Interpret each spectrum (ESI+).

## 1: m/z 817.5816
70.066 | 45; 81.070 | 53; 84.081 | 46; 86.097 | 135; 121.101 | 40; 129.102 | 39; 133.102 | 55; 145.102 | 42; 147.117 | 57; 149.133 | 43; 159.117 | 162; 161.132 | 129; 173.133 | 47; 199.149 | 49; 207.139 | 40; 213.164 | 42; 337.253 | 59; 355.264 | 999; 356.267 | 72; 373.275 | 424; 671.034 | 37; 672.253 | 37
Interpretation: Small ions: 161.132 C12H17+, 159.117 C12H15+, 147.117 C11H15+, 133.102 C10H13+, 86.097 C5H12N+, 81.070 C6H9+. Eluted at 265 s.

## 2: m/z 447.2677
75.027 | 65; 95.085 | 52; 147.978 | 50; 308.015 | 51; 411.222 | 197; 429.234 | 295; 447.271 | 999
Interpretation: Small ions: 95.085 C7H11+. Ranked ion formulas (unconfirmed): C25H39N2O3S+ (score 0.13, explains 77%). Eluted at 267 s.

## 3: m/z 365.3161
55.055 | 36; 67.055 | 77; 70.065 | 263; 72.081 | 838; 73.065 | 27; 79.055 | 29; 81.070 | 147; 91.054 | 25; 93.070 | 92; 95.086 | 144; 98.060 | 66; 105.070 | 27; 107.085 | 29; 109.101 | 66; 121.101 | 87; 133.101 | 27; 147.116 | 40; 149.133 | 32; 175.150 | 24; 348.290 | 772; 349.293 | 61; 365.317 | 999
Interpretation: A weak lead: FA 18:3;O amide of putrescine, C22H40N2O2, [M+H]+. (p = 0.85). Eluted at 270 s.
Annotated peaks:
m/z 55.055 C4H7+
m/z 67.055 C5H7+
m/z 70.065 C4H8N+
m/z 72.081 C4H10N+
m/z 81.070 C6H9+
m/z 93.070 C7H9+
m/z 95.086 C7H11+
m/z 98.060 C5H8NO+
m/z 109.101 C8H13+
m/z 121.101 C9H13+
m/z 147.116 C11H15+
m/z 348.290 C22H38NO2+ (loss of NH3)
m/z 365.317 C22H41N2O2+ precursor

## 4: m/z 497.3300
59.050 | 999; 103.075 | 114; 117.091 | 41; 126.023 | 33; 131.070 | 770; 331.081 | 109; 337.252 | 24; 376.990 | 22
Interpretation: Ion C24H49O10+, likely [M+H]+ of C24H48O10; structure open. (p = 0.82). Eluted at 270 s.
Possible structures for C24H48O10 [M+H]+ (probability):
CC(O)COC(C)COC(C)COC(C)COC(C)COC(C)COC(C)COC(C)C(=O)O (in silico) 0.18
CC(O)COC(C)COC(C)COC(C)C(=O)OC(C)COC(C)COC(C)COC(C)CO 0.05
CC(O)COC(C)COC(C)COC(C)COC(C)COC(C)COC(C)COCCC(=O)O 0.04
other 0.73
Annotated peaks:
m/z 59.050 C3H7O+
m/z 103.075 C5H11O2+
m/z 117.091 C6H13O2+
m/z 131.070 C6H11O3+

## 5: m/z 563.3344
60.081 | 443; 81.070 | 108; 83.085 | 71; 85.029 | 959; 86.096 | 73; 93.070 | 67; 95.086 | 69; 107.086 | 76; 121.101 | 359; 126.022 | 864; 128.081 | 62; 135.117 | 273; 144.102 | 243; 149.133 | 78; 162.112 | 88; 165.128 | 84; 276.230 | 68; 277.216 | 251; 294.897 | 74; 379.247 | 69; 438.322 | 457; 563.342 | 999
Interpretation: Small ions: 165.128 C11H17O+, 149.133 C11H17+, 144.102 C7H14NO2+, 135.117 C10H15+, 121.101 C9H13+, 107.086 C8H11+, 95.086 C7H11+, 93.070 C7H9+, 86.096 C5H12N+, 85.029 C4H5O2+, 83.085 C6H11+, 81.070 C6H9+, 60.081 C3H10N+. Eluted at 272 s.

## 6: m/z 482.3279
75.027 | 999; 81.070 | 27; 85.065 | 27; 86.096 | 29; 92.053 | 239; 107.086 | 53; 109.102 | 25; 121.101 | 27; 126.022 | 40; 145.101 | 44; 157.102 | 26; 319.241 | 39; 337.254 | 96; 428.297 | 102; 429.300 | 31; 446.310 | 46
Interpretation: [M+H]+ of C27H47NO4S; a weak lead is CSCCNC(=O)CCC(C)C1CCC2C3C(O)C(O)C4CC(O)CCC4(C)C3CCC12C or something close to it. Class: Steroids and steroid derivatives. (p = 0.51). Eluted at 274 s.
Possible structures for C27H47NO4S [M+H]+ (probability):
CSCCNC(=O)CCC(C)C1CCC2C3C(O)C(O)C4CC(O)CCC4(C)C3CCC12C 0.41
CSCCNC(=O)CCC(C)C1CCC2C3C(O)CC4CC(O)CCC4(C)C3CC(O)C12C 0.23
other 0.36
Annotated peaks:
m/z 75.027 C3H7S+
m/z 92.053 C3H10NS+
m/z 107.086 C8H11+
m/z 145.101 C11H13+
m/z 337.254 C24H33O+ (loss of C3H15NO3S)
m/z 428.297 C27H42NOS+ (loss of 3 H2O)
m/z 446.310 C27H44NO2S+ (loss of 2 H2O)

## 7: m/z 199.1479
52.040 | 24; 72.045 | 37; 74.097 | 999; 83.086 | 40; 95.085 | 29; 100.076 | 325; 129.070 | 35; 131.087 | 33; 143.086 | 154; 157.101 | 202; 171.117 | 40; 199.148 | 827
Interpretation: Best ion formula, uncertain: C15H19+. Eluted at 274 s.

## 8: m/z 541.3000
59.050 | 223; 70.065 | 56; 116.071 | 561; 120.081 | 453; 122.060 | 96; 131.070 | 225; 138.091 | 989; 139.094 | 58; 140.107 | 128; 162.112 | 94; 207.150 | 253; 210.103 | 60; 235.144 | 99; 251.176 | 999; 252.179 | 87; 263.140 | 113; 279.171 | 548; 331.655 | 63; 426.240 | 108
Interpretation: Ion C29H41N4O6+, likely [M+H]+ of C29H40N4O6; structure open. (p = 0.74). Eluted at 275 s.
Annotated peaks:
m/z 59.050 C3H7O+
m/z 70.065 C4H8N+
m/z 116.071 C5H10NO2+
m/z 120.081 C8H10N+
m/z 122.060 C7H8NO+
m/z 131.070 C6H11O3+
m/z 138.091 C8H12NO+
m/z 140.107 C8H14NO+
m/z 162.112 C7H16NO3+
m/z 207.150 C12H19N2O+
m/z 210.103 C13H12N3+
m/z 235.144 C13H19N2O2+
m/z 251.176 C14H23N2O2+
m/z 263.140 C14H19N2O3+
m/z 279.171 C15H23N2O3+
m/z 426.240 C24H32N3O4+ (loss of C5H9NO2)

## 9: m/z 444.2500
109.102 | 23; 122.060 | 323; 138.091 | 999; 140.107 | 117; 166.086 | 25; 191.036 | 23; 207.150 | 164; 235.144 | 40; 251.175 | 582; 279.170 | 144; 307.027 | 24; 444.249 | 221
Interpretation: Small ions: 140.107 C8H14NO+, 138.091 C8H12NO+, 122.060 C7H8NO+. Ranked ion formulas (unconfirmed): C24H34N3O5+ (score 0.17, explains 96%). Eluted at 275 s.

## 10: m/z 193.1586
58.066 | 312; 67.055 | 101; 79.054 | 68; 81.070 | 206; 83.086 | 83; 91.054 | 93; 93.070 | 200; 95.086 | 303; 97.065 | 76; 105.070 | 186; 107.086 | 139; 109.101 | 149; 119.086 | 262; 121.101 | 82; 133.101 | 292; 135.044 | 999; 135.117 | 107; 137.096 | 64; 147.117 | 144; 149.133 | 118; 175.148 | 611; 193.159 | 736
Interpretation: Ion C13H21O+, likely [M+H]+ of C13H20O; structure open. (p = 0.81). Eluted at 276 s.
Annotated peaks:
m/z 67.055 C5H7+ (loss of C8H14O)
m/z 79.054 C6H7+ (loss of C7H14O)
m/z 81.070 C6H9+ (loss of C7H12O)
m/z 83.086 C6H11+ (loss of C7H10O)
m/z 91.054 C7H7+ (loss of C6H14O)
m/z 93.070 C7H9+ (loss of C6H12O)
m/z 95.086 C7H11+ (loss of C6H10O)
m/z 97.065 C6H9O+ (loss of C7H12)
m/z 105.070 C8H9+ (loss of C5H12O)
m/z 107.086 C8H11+ (loss of C5H10O)
m/z 109.101 C8H13+ (loss of C5H8O)
m/z 119.086 C9H11+ (loss of C4H10O)
m/z 121.101 C9H13+ (loss of C4H8O)
m/z 133.101 C10H13+ (loss of C3H8O)
m/z 135.117 C10H15+ (loss of C3H6O)
m/z 137.096 C9H13O+ (loss of C4H8)
m/z 147.117 C11H15+ (loss of C2H6O)
m/z 149.133 C11H17+ (loss of C2H4O)
m/z 175.148 C13H19+ (loss of H2O)
m/z 193.159 C13H21O+ precursor

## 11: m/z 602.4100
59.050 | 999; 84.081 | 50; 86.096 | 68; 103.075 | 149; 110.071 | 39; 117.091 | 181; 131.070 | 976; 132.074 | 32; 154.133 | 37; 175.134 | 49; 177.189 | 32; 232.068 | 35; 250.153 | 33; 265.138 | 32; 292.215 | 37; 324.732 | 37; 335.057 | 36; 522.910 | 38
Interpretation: Small ions: 131.070 C6H11O3+, 117.091 C6H13O2+, 103.075 C5H11O2+, 86.096 C5H12N+, 59.050 C3H7O+. Eluted at 277 s.

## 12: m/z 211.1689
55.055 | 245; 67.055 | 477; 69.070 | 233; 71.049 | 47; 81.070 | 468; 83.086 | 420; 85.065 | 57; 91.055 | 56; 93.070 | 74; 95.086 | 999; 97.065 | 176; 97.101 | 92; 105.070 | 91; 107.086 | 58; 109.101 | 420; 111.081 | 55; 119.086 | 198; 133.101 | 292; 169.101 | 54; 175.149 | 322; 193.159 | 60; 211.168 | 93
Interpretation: Probably FA 13:1;O, C13H24O3, as [M+H-H2O]+. (p = 0.73). Eluted at 278 s.
Annotated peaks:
m/z 55.055 C4H7+ (loss of C9H16O2)
m/z 67.055 C5H7+ (loss of C8H16O2)
m/z 69.070 C5H9+ (loss of C8H14O2)
m/z 71.049 C4H7O+ (loss of C9H16O)
m/z 81.070 C6H9+ (loss of C7H14O2)
m/z 83.086 C6H11+ (loss of C7H12O2)
m/z 85.065 C5H9O+ (loss of C8H14O)
m/z 91.055 C7H7+ (loss of C6H16O2)
m/z 93.070 C7H9+ (loss of C6H14O2)
m/z 95.086 C7H11+ (loss of C6H12O2)
m/z 97.065 C6H9O+ (loss of C7H14O)
m/z 97.101 C7H13+ (loss of C6H10O2)
m/z 105.070 C8H9+ (loss of C5H14O2)
m/z 107.086 C8H11+ (loss of C5H12O2)
m/z 109.101 C8H13+ (loss of C5H10O2)
m/z 111.081 C7H11O+ (loss of C6H12O)
m/z 133.101 C10H13+ (loss of C3H10O2)
m/z 175.149 C13H19+ (loss of 2 H2O)
m/z 193.159 C13H21O+ (loss of H2O)
m/z 211.168 C13H23O2+ precursor

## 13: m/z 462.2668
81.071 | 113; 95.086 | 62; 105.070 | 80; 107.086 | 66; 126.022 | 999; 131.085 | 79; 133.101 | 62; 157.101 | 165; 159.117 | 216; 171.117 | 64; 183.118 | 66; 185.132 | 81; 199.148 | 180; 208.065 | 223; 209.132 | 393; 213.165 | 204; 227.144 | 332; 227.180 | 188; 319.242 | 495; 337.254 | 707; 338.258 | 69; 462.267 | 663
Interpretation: Best ion formula, uncertain: C26H40NO4S+. (p = 0.64). Eluted at 279 s.
Annotated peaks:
m/z 81.071 C6H9+
m/z 95.086 C7H11+
m/z 105.070 C8H9+
m/z 107.086 C8H11+
m/z 126.022 C2H8NO3S+
m/z 131.085 C10H11+
m/z 133.101 C10H13+
m/z 157.101 C12H13+
m/z 159.117 C12H15+
m/z 171.117 C13H15+
m/z 183.118 C14H15+
m/z 185.132 C14H17+
m/z 199.148 C15H19+
m/z 208.065 C7H14NO4S+
m/z 209.132 C16H17+
m/z 213.165 C16H21+
m/z 227.144 C16H19O+
m/z 227.180 C17H23+
m/z 319.242 C24H31+ (loss of C2H9NO4S)
m/z 337.254 C24H33O+ (loss of C2H7NO3S)
m/z 462.267 C26H40NO4S+ precursor

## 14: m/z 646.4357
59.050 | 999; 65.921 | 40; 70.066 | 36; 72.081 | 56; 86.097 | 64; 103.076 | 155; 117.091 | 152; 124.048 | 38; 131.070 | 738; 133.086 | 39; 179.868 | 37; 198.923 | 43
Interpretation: Best ion formula, uncertain: C30H64NO13+. (p = 0.72). Eluted at 280 s.
Annotated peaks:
m/z 59.050 C3H7O+
m/z 103.076 C5H11O2+
m/z 117.091 C6H13O2+
m/z 131.070 C6H11O3+

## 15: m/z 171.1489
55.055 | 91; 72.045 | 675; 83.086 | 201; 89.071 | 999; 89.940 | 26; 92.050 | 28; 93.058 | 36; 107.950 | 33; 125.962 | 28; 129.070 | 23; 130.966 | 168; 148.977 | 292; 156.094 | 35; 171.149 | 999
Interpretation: [M+H]+ of C9H18N2O; best candidate, uncertain: 3-Cyclohexyl-1,1-dimethylurea, CN(C)C(=O)NC1CCCCC1. (p = 0.57). Eluted at 280 s.
Possible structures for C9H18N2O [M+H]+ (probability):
3-Cyclohexyl-1,1-dimethylurea, CN(C)C(=O)NC1CCCCC1 0.57
other 0.43
Annotated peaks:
m/z 55.055 C4H7+ (loss of C5H12N2O)
m/z 72.045 C3H6NO+ (loss of C6H13N)
m/z 83.086 C6H11+ (loss of C3H8N2O)
m/z 89.071 C3H9N2O+ (loss of C6H10)
m/z 171.149 C9H19N2O+ precursor

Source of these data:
Sample origin: Mus musculus
Mass spectrometer: Q Exactive
Study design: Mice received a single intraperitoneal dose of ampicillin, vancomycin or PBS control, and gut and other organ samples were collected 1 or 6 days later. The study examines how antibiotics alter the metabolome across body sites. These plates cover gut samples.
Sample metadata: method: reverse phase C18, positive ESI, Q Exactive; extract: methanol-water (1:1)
Dataset: ABX 3D Mouse Plates 1-16
Keywords: 3DMouse
